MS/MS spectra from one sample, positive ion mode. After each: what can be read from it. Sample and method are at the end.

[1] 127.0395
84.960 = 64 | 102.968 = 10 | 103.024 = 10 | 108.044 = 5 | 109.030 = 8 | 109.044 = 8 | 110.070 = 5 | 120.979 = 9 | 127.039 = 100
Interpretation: Best ion formula, uncertain: C6H7O3+. This scan alone may not settle the call. Retention 0.9 min.

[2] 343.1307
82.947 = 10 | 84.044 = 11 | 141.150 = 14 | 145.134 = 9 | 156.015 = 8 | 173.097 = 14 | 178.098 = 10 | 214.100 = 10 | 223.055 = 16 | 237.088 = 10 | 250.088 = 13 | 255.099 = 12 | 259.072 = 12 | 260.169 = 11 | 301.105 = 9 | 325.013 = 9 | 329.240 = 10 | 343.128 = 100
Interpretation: Best ion formula, uncertain: C18H19N2O5+. This scan alone may not settle the call. Retention 2.3 min.

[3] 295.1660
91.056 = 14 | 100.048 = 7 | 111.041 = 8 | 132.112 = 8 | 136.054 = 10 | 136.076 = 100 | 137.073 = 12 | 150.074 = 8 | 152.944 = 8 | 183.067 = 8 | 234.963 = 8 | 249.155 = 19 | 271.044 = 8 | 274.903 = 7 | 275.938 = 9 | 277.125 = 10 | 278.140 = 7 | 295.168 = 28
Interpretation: Main product ions: 278.140 C15H20NO4+, 183.067 C9H11O4+, 136.076 C8H10NO+. Tentatively H-Tyr-Leu-OH, CC(C)CC(NC(=O)C(N)Cc1ccc(O)cc1)C(=O)O or a related isomer (C15H22N2O4, [M+H]+). Likely class: Carboxylic acids and derivatives. Retention 1.8 min.

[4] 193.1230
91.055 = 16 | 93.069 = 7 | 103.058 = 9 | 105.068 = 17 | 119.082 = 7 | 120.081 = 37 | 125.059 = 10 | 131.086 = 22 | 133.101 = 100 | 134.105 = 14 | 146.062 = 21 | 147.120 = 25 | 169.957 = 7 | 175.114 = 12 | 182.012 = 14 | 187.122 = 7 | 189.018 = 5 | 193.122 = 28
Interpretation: Mass differences fit C2H4O2 to 133.101. Fragments with one fitting formula: 131.086 C10H11+, 120.081 C8H10N+, 91.055 C7H7+. Often a marker: 120.081 (phenylalanine immonium), 91.055 (benzyl or tropylium); isomers are possible. Formula: undetermined. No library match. Retention 2.3 min.

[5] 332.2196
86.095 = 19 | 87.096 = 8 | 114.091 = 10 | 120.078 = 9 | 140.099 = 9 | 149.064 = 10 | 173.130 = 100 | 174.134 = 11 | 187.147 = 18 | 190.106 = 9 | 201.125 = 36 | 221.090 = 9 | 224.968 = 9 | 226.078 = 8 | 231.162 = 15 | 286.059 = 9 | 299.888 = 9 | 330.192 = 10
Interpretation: Fragment formulas: 201.125 C9H17N2O3+, 86.095 C5H12N+. Best ion formula, uncertain: C15H30N3O5+. Retention 2.0 min.

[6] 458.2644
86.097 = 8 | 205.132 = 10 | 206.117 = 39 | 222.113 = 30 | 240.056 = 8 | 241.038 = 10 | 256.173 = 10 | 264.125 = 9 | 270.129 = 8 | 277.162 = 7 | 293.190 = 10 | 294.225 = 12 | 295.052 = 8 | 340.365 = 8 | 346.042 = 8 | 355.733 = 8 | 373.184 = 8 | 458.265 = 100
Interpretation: Fragments: 222.113 C12H16NO3+, 206.117 C12H16NO2+. Best ion formula, uncertain: C25H36N3O5+. Retention 2.4 min.

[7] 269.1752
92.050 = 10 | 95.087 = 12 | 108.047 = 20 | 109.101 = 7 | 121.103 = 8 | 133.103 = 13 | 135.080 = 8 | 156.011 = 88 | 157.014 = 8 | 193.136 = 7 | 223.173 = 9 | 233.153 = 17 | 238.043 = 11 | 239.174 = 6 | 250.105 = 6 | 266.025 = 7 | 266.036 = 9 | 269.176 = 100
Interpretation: Mass differences fit 2 H2O to 233.153. Peaks explained: 233.153 C15H21O2+, 135.080 C9H11O+. Best ion formula, uncertain: C15H25O4+. Some main peaks are unassigned, so the spectrum may be mixed. Retention 2.2 min.

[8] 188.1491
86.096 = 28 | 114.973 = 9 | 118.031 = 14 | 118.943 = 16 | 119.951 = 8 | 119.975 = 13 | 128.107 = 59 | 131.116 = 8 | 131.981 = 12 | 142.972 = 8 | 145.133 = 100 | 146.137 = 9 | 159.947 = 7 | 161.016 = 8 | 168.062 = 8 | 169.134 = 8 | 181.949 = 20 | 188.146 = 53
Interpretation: Formula: undetermined. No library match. Retention 0.8 min.

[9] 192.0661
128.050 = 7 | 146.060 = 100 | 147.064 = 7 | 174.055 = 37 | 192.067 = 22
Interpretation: Mass differences fit H2O to 174.055, CH2O2 to 146.060. Fragments: 174.055 C10H8NO2+, 146.060 C9H8NO+, 128.050 C9H6N+. [M+H]+ of C10H9NO3, probably (2-oxo-2,3-dihydro-1H-indol-3-yl)acetic acid, O=C(O)CC1C(O)=Nc2ccccc21. Likely class: Indoles and derivatives. Retention 2.2 min.
Chance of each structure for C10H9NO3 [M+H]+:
- (2-oxo-2,3-dihydro-1H-indol-3-yl)acetic acid, O=C(O)CC1C(O)=Nc2ccccc21, p=78%
- 4-hydroxy-1,2-dihydroquinoline-2-carboxylic acid, O=C(O)C1C=C(O)c2ccccc2N1, p=3%
- none of these, p=19%

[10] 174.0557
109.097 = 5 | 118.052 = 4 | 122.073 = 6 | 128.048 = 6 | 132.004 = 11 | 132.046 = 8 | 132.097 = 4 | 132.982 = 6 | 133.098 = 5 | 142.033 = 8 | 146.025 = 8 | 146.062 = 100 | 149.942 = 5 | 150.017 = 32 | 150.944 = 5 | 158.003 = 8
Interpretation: Mass differences fit CO to 146.062. Best ion formula, uncertain: C10H8NO2+. This scan alone may not settle the call. Retention 2.2 min.

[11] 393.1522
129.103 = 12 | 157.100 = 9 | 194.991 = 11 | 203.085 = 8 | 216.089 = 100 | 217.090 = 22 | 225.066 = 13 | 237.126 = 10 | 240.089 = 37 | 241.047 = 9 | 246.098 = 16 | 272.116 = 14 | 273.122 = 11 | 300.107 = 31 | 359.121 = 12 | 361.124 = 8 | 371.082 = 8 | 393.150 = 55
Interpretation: Best ion formula, uncertain: C16H21N6O6+. This scan alone may not settle the call. Retention 2.3 min.
Chance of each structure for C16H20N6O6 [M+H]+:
- COC(=O)NC(C(=O)OC)C(O)Cc1c(C)nc2n(C)c3nc[nH]c3c(=O)n12, p=31%
- none of these, p=69%

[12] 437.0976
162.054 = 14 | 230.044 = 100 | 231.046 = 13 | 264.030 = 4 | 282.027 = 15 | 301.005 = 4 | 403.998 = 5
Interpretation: Best ion formula, uncertain: C20H18N2NaO8+. This scan alone may not settle the call. Retention 1.6 min.

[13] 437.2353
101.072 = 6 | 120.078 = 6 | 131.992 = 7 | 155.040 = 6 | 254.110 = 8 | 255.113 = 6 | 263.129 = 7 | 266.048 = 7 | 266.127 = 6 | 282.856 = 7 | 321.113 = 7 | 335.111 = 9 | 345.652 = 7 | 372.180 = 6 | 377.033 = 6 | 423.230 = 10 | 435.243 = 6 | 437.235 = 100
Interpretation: The ion is C18H38NaO10+. Another ion of the same compound would help confirm this. Retention 2.4 min.

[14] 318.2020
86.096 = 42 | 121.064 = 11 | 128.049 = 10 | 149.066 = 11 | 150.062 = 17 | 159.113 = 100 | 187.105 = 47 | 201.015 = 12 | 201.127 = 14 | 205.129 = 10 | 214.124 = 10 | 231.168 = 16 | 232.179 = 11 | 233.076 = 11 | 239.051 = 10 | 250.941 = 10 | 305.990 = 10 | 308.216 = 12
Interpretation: C14H28N3O5+; most likely C14H27N3O5 as [M+H]+. No structure assigned. This scan alone may not settle the call. Retention 2.0 min.
Chance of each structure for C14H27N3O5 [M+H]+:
- Ser-Val-Leu, CC(C)CC(NC(=O)C(NC(=O)C(N)CO)C(C)C)C(=O)O, p=14%
- Ser-Val-Ile, CCC(C)C(NC(=O)C(NC(=O)C(N)CO)C(C)C)C(=O)O, p=3%
- none of these, p=83%

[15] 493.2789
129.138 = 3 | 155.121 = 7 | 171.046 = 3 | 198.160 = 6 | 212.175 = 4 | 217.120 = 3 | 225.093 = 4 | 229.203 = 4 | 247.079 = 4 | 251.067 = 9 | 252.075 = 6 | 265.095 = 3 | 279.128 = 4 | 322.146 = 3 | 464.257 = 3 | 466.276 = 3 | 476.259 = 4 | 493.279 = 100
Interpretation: C28H37N4O4+; most likely C28H36N4O4 as [M+H]+. No structure assigned. This scan alone may not settle the call. Retention 2.4 min.
Chance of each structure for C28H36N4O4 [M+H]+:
- O=C1C2c3cc(ccc3OC2c2ccc(O)cc2)C2CC(O)=NCCCN1CCCCNCCCN2, p=34%
- O=C1CC2NCCCNCCCCN(CCCN1)C(=O)C1c3c(cccc32)OC1c1ccc(O)cc1, p=10%
- O=C1CC2NCCCNCCCCN(CCCN1)C(=O)C=Cc1ccc(O)c(c1)Oc1ccc2cc1, p=5%
- none of these, p=51%

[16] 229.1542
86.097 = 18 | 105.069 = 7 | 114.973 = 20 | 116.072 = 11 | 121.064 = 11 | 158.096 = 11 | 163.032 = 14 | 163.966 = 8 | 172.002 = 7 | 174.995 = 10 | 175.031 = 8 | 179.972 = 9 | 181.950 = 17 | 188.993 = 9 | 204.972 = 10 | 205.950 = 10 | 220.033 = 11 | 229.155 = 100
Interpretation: The ion is C11H21N2O3+. This scan alone may not settle the call. Retention 0.8 min.

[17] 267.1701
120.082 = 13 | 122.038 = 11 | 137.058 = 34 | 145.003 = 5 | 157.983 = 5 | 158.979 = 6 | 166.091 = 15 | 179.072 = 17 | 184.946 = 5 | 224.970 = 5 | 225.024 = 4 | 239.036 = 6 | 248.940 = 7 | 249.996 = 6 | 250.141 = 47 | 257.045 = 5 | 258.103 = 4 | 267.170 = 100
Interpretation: Best ion formula, uncertain: C14H23N2O3+. This scan alone may not settle the call. Retention 1.0 min.

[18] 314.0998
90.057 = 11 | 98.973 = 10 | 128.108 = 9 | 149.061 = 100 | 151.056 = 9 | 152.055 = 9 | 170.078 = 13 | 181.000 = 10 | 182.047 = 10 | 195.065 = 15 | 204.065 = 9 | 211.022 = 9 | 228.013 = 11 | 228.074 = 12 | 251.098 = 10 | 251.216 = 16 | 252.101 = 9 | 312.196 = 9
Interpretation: Fragments with one fitting formula: 128.108 C7H14NO+. Formula: undetermined. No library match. Retention 0.7 min.

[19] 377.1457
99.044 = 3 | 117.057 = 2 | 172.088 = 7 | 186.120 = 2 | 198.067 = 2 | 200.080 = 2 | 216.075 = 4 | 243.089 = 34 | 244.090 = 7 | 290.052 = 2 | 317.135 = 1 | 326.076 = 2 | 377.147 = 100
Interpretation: Fragment formulas: 243.089 C12H11N4O2+, 216.075 C11H10N3O2+, 198.067 C11H8N3O+, 99.044 C5H7O2+. [M+H]+ of C17H20N4O6, probably Riboflavin, Cc1cc2nc3c(=O)[nH]c(=O)nc-3n(CC(O)C(O)C(O)CO)c2cc1C. Likely class: Pteridines and derivatives. Retention 2.3 min.
Chance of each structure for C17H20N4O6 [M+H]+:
- Riboflavin, Cc1cc2nc3c(=O)[nH]c(=O)nc-3n(CC(O)C(O)C(O)CO)c2cc1C, p=89%
- none of these, p=11%

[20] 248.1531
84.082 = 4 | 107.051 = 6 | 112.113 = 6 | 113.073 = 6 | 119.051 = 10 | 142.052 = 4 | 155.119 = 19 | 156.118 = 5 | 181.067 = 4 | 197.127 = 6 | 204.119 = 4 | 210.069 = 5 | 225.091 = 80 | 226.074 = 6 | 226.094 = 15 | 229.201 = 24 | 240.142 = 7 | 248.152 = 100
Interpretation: Fragments with one fitting formula: 155.119 C8H15N2O+, 112.113 C7H14N+, 84.082 C5H10N+. Formula: undetermined. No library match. Retention 2.3 min.

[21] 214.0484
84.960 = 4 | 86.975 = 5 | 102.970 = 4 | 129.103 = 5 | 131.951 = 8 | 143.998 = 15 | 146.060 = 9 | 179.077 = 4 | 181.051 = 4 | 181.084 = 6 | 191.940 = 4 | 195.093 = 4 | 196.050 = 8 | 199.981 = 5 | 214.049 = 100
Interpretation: The ion is C10H9NNaO3+. Another ion of the same compound would help confirm this. Retention 2.2 min.

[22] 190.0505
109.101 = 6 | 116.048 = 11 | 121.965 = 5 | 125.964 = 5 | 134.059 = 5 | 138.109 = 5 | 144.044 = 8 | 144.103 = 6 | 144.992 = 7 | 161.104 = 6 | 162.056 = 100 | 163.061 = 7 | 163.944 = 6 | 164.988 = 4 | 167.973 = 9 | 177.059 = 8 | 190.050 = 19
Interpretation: Mass differences fit CO to 162.056. Tentatively Kynurenic acid, O=C(O)c1cc(=O)c2ccccc2[nH]1 (C10H7NO3, [M+H]+). Likely class: Quinolines and derivatives. This scan alone may not settle the call. Retention 1.6 min.
Chance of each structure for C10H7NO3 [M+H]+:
- Kynurenic acid, O=C(O)c1cc(=O)c2ccccc2[nH]1, p=51%
- 8-hydroxy-2-quinolinecarboxylic acid, O=C(O)c1ccc2cccc(O)c2n1, p=5%
- none of these, p=44%

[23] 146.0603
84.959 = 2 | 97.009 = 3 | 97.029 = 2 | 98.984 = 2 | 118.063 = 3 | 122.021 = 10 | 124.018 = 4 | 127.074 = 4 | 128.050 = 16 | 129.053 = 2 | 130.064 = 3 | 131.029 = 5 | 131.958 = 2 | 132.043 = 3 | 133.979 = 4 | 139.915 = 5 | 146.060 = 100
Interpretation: Mass differences fit H2O to 128.050. The ion is C9H8NO+. May be an in-source fragment. Retention 2.2 min.

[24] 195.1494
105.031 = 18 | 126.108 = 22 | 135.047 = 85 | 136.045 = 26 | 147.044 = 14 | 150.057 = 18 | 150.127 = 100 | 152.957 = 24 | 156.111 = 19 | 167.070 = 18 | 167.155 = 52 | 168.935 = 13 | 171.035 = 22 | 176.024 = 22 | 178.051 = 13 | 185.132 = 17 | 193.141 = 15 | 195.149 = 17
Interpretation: Mass differences fit CO to 167.155. Assigned ions: 167.155 C10H19N2+, 150.127 C10H16N+. Best ion formula, uncertain: C11H19N2O+. Retention 1.9 min.

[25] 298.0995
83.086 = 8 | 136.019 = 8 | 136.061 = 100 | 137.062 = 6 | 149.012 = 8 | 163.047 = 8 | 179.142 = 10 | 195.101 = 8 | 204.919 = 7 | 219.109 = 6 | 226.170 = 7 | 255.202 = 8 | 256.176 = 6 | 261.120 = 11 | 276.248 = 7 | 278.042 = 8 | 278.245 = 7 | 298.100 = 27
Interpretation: Tentatively 5'-methylthioadenosine, CSCC1OC(n2cnc3c(N)ncnc32)C(O)C1O (C11H15N5O3S, [M+H]+). This scan alone may not settle the call. Retention 1.0 min.
Chance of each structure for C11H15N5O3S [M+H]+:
- 5'-methylthioadenosine, CSCC1OC(n2cnc3c(N)ncnc32)C(O)C1O, p=51%
- CSC1C(O)C(CO)OC1n1cnc2c(N)ncnc21, p=11%
- CC1(n2cnc3c(N)ncnc32)OC(CO)C(O)C1S, p=4%
- none of these, p=34%

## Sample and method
Organism or sample type: Homo sapiens
MS platform: impact
Extract: ethanol-water (9:1)
Clinical group: healthy
Material: feces
Time: day 18
Method: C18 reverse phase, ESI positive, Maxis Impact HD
Title: Malawi Legume Study
